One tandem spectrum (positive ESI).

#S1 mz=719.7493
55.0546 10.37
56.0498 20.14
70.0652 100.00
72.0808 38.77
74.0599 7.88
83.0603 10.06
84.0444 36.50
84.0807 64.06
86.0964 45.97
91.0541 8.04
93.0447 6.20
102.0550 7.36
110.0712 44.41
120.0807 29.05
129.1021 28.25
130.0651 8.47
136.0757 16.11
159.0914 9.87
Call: Low-mass fragments fit 159.0914 C10H11N2+, 136.0757 C8H10NO+, 130.0651 C9H8N+, 129.1021 C6H13N2O+, 120.0807 C8H10N+, 110.0712 C5H8N3+, 102.0550 C4H8NO2+, 93.0447 C5H5N2+, 91.0541 C7H7+, 86.0964 C5H12N+, 84.0807 C5H10N+, 84.0444 C4H6NO+, 83.0603 C4H7N2+, 74.0599 C3H8NO+, 72.0808 C4H10N+, 70.0652 C4H8N+, 56.0498 C3H6N+, 55.0546 C4H7+. Commonly read as 136.0757 (tyrosine immonium), 120.0807 (phenylalanine immonium), 110.0712 (histidine immonium), though other structures fit. Tentative formulas, best first: C46H95N4O+, score 0.24. Elutes at 2.4 min.

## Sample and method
Organism or sample type: Mus musculus
Instrument: Q Exactive
Study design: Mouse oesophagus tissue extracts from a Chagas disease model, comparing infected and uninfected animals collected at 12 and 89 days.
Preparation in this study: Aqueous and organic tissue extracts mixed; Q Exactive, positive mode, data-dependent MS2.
Method: Q Exactive, positive mode, ddMS2
Extract: aqueous and organic extracts mixed
Material: oesophagus tissue
Title: Mice GIMap Oesophagus Positive
Repository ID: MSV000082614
